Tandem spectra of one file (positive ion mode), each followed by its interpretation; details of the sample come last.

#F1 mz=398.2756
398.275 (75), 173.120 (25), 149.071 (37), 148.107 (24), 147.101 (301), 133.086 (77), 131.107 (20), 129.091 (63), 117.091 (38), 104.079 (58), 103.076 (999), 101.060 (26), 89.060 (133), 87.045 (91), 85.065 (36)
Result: [M+NH4]+ of C18H36O8; best candidate, uncertain: C=CCOCCOCCOCCOCCOCCOCCOCCOC. Likely class: Organooxygen compounds. (p = 0.68). Observed at 4.0 min.
Fragment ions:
87.045 C4H7O2+
89.060 C4H9O2+
103.076 C5H11O2+
129.091 C7H13O2+
147.101 C7H15O3+
398.275 precursor
Chance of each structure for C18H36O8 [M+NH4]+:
C=CCOCCOCCOCCOCCOCCOCCOCCOC (0.68)
something else (0.32)

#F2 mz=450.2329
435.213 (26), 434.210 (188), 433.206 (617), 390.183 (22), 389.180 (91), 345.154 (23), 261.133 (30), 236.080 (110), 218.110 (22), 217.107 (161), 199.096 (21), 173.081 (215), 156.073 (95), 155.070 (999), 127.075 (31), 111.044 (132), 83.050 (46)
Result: Likely 1,4,7,14,17,20-hexaoxacyclohexacosane-8,13,21,26-tetrone, O=C1CCCCC(=O)OCCOCCOC(=O)CCCCC(=O)OCCOCCO1 (C20H32O10, [M+NH4]+). Likely class: Carboxylic acids and derivatives. (p = 0.74). Observed at 4.0 min.
Fragment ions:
83.050 C5H7O+
111.044 C6H7O2+
173.081 C8H13O4+
217.107 C10H17O5+
389.180 C18H29O9+
433.206 C20H33O10+
Chance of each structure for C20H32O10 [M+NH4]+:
1,4,7,14,17,20-hexaoxacyclohexacosane-8,13,21,26-tetrone, O=C1CCCCC(=O)OCCOCCOC(=O)CCCCC(=O)OCCOCCO1 (0.74)
something else (0.26)

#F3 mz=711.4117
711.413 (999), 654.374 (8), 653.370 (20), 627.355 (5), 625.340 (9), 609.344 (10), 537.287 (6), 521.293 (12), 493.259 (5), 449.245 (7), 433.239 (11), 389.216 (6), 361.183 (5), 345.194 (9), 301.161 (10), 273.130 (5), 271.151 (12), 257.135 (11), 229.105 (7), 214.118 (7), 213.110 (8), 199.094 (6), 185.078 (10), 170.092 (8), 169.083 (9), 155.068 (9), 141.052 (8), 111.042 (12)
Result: Tentative composition C32H64NaO15+. (p = 0.65). Observed at 4.0 min.
Fragment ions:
111.042 C4H8NaO2+
141.052 C5H10NaO3+
169.083 C7H14NaO3+
185.078 C7H14NaO4+
199.094 C8H16NaO4+
213.110 C9H18NaO4+
229.105 C9H18NaO5+
257.135 C11H22NaO5+
271.151 C12H24NaO5+
345.194 C17H29O7+
433.239 C19H38NaO9+
493.259 C21H42NaO11+
521.293 C23H46NaO11+
537.287 C23H46NaO12+
609.344 C27H54NaO13+
653.370 C29H58NaO14+
711.413 precursor
Chance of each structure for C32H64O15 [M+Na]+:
C=CCOCCOCCOCCOCCOCCOCCOCCOCCOCCOCCOCCOCCOCCOCCOC (0.23)
something else (0.77)

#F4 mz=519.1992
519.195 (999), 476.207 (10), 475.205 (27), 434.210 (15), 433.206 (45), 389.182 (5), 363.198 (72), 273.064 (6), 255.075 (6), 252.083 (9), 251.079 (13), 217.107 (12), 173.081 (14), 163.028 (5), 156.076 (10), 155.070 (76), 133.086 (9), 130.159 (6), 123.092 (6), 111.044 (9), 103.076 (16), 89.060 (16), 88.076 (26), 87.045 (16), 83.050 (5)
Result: Fragments with one fitting formula: 130.159 C8H20N+, 123.092 C7H11N2+, 89.060 C4H9O2+, 88.076 C4H10NO+, 87.045 C4H7O2+, 83.050 C5H7O+. Possible markers: 89.060 (polyethylene glycol unit). No confident formula. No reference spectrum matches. Observed at 4.0 min.

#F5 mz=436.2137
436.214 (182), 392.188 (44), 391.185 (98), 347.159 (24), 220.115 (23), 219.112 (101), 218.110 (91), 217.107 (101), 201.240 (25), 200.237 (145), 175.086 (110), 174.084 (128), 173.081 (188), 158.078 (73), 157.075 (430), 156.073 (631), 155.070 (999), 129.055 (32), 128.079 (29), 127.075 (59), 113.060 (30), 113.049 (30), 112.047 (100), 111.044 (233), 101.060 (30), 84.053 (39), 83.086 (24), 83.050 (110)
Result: Reads as magnesium adduct ion (MgC16H34N3O9+). (p = 0.76). Observed at 4.0 min.

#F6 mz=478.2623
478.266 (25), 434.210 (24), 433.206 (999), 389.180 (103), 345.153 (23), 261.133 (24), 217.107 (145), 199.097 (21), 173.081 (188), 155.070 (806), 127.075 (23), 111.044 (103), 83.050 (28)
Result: Neutral losses: C2H7N to 433.206. Ranked ion formulas (unconfirmed): C26H40NO5S+ 0.56; C22H40NO10+ 0.12. The first would be C26H39NO5S as [M+H]+. Assuming C26H40NO5S+: peaks explained: 433.206 C24H33O5S+, 389.180 C22H29O4S+, 173.081 C8H13O4+, 111.044 C6H7O2+. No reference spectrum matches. Observed at 4.0 min.

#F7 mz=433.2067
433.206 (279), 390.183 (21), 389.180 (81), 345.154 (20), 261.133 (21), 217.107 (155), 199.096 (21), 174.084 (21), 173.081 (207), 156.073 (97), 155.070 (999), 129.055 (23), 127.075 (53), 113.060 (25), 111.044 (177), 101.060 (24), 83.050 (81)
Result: [M+H]+ of C20H32O10; best candidate, uncertain: 1,4,7,14,17,20-hexaoxacyclohexacosane-8,13,21,26-tetrone, O=C1CCCCC(=O)OCCOCCOC(=O)CCCCC(=O)OCCOCCO1. Likely class: Carboxylic acids and derivatives. (p = 0.67). Observed at 4.0 min.
Fragment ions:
83.050 C5H7O+
111.044 C6H7O2+
127.075 C7H11O2+
173.081 C8H13O4+
217.107 C10H17O5+
389.180 C18H29O9+
433.206 precursor
Chance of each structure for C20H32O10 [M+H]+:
1,4,7,14,17,20-hexaoxacyclohexacosane-8,13,21,26-tetrone, O=C1CCCCC(=O)OCCOCCOC(=O)CCCCC(=O)OCCOCCO1 (0.67)
something else (0.33)

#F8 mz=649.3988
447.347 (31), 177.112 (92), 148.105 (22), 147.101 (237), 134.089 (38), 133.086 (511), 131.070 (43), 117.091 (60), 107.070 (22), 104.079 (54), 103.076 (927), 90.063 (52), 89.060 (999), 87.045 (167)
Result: [M+H]+ of C29H60O15; best candidate, uncertain: COCCOCCOCCOCCOCCOCCOCCOCCOCCOCCOCCOCCOCCOCCO. (p = 0.56). Observed at 4.0 min.
Fragment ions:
87.045 C4H7O2+
89.060 C4H9O2+
103.076 C5H11O2+
117.091 C6H13O2+
131.070 C6H11O3+
147.101 C7H15O3+
177.112 C8H17O4+
Chance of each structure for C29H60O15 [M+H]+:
COCCOCCOCCOCCOCCOCCOCCOCCOCCOCCOCCOCCOCCOCCO (0.56)
something else (0.44)

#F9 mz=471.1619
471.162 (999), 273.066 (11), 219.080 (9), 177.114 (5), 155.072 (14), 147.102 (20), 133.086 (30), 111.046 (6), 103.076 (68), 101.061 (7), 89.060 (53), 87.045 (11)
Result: Fragments with one fitting formula: 111.046 C6H7O2+, 101.061 C5H9O2+, 89.060 C4H9O2+, 87.045 C4H7O2+. Possible markers: 89.060 (polyethylene glycol unit). Ranked ion formulas (unconfirmed): C20H27N2O11+ 0.17. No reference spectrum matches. Observed at 4.1 min.

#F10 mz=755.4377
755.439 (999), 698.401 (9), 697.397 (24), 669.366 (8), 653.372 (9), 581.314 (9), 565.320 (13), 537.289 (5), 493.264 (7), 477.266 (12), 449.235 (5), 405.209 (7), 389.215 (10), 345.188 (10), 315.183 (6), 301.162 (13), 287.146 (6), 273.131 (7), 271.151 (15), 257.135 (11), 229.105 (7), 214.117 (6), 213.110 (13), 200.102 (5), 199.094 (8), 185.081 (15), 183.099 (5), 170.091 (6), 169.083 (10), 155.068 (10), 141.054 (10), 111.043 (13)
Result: Ion C34H68NaO16+, likely [M+Na]+ of C34H68O16; structure open. (p = 0.71). Observed at 4.1 min.
Fragment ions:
141.054 C7H9O3+
169.083 C7H14NaO3+
183.099 C8H16NaO3+
185.081 C9H13O4+
199.094 C8H16NaO4+
213.110 C9H18NaO4+
229.105 C9H18NaO5+
257.135 C11H22NaO5+
271.151 C12H24NaO5+
273.131 C11H22NaO6+
315.183 C16H27O6+
449.235 C19H38NaO10+
477.266 C21H42NaO10+
493.264 C21H42NaO11+
537.289 C23H46NaO12+
565.320 C25H50NaO12+
581.314 C25H50NaO13+
755.439 precursor
Chance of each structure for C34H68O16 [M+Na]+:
C=CCOCCOCCOCCOCCOCCOCCOCCOCCOCCOCCOCCOCCOCCOCCOCCOC (0.41)
C=COCCCOCCOCCOCCOCCOCCOCCOCCOCCOCCOCCOCCOCCOCCOCCOC (0.03)
something else (0.56)

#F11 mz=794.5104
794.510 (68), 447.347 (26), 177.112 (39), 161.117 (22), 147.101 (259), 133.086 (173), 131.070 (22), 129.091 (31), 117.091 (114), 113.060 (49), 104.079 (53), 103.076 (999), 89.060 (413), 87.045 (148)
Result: Tentative composition C36H76NO17+. (p = 0.78). Observed at 4.1 min.
Fragment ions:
87.045 C4H7O2+
89.060 C4H9O2+
103.076 C5H11O2+
113.060 C6H9O2+
117.091 C6H13O2+
147.101 C7H15O3+
794.510 precursor
Chance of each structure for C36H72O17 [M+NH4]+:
C=CCOCCOCCOCCOCCOCCOCCOCCOCCOCCOCCOCCOCCOCCOCCOCCOCCOC (0.39)
C=COCCCOCCOCCOCCOCCOCCOCCOCCOCCOCCOCCOCCOCCOCCOCCOCCOC (0.06)
something else (0.55)

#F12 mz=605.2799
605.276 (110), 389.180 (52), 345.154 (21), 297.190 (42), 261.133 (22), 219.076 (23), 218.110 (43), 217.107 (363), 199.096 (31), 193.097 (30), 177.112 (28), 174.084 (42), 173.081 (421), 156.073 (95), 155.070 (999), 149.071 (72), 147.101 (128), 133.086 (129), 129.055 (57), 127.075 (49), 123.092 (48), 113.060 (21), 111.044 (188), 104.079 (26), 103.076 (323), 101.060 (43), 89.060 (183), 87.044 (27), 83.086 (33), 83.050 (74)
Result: Tentative composition C28H45O14+. A better scan would help confirm this. (p = 0.74). Observed at 4.1 min.
Fragment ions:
83.050 C5H7O+
89.060 C4H9O2+
101.060 C5H9O2+
103.076 C5H11O2+
111.044 C6H7O2+
127.075 C7H11O2+
129.055 C6H9O3+
147.101 C7H15O3+
173.081 C8H13O4+
217.107 C10H17O5+
297.190 C13H29O7+
389.180 C18H29O9+
605.276 precursor

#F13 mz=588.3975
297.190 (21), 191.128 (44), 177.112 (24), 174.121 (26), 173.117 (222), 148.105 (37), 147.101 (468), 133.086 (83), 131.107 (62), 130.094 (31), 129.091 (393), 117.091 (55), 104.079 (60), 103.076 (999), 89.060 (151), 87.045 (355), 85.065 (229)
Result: Ion C27H58NO12+, likely [M+NH4]+ of C27H54O12; structure open. (p = 0.88). Observed at 4.1 min.
Fragment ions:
85.065 C5H9O+
87.045 C4H7O2+
89.060 C4H9O2+
103.076 C5H11O2+
117.091 C6H13O2+
129.091 C7H13O2+
131.107 C7H15O2+
147.101 C7H15O3+
173.117 C9H17O3+
191.128 C9H19O4+

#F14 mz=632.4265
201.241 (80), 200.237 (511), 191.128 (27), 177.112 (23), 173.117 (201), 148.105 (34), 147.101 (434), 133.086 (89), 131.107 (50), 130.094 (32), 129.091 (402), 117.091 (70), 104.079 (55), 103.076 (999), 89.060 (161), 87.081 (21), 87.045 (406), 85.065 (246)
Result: Tentative composition C29H62NO13+. A better scan would help confirm this. (p = 0.81). Observed at 4.1 min.
Fragment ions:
85.065 C5H9O+
87.045 C4H7O2+
89.060 C4H9O2+
103.076 C5H11O2+
117.091 C6H13O2+
129.091 C7H13O2+
131.107 C7H15O2+
147.101 C7H15O3+
173.117 C9H17O3+
200.237 C13H30N+

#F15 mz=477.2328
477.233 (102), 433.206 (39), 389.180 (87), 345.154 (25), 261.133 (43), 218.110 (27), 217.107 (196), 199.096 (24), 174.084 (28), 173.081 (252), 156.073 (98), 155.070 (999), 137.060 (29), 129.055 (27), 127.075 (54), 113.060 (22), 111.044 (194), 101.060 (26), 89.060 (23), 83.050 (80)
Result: Ion C22H37O11+, likely [M+H]+ of C22H36O11; structure open. (p = 0.79). Observed at 4.1 min.
Fragment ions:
83.050 C5H7O+
111.044 C6H7O2+
127.075 C7H11O2+
173.081 C8H13O4+
217.107 C10H17O5+
261.133 C12H21O6+
389.180 C18H29O9+
477.233 precursor
Chance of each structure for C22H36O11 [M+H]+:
O=C1CCCCC(=O)OCCOCCOC(=O)CCCCC(=O)OCCOCCOCCO1 (in silico) (0.20)
something else (0.80)

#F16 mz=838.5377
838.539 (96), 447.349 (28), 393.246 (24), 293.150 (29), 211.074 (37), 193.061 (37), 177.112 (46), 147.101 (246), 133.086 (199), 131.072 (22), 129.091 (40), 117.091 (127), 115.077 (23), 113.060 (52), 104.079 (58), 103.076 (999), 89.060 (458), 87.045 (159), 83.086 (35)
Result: Ion C38H80NO18+, likely [M+NH4]+ of C38H76O18; structure open. (p = 0.75). Observed at 4.2 min.
Fragment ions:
87.045 C4H7O2+
89.060 C4H9O2+
103.076 C5H11O2+
113.060 C6H9O2+
117.091 C6H13O2+
129.091 C7H13O2+
147.101 C7H15O3+
177.112 C8H17O4+
838.539 precursor
Chance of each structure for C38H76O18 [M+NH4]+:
C=CCOCCOCCOCCOCCOCCOCCOCCOCCOCCOCCOCCOCCOCCOCCOCCOCCOCCOC (0.32)
C=COCCCOCCOCCOCCOCCOCCOCCOCCOCCOCCOCCOCCOCCOCCOCCOCCOCCOC (0.05)
something else (0.63)

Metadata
Source: Homo sapiens
Mass spectrometer: Q Exactive
Preparation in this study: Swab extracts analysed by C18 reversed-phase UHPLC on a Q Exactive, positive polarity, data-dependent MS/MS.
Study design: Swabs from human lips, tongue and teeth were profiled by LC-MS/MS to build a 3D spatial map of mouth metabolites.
Method: C18 RP-UHPLC, Q Exactive, positive mode
Material: mouth swab
Dataset: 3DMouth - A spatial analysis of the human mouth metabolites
Tags: Human, Swab, Mouth, Teeth
